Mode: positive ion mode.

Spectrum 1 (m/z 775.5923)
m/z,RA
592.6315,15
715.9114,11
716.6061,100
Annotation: Ion formula probably C42H84N2O8P+. This scan alone may not settle the call. RT = 1167 s

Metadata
Source: Homo sapiens
MS platform: LTQ Velos ETD
Material: blood plasma
Method: LC-MS/MS lipidomics, positive mode
Study: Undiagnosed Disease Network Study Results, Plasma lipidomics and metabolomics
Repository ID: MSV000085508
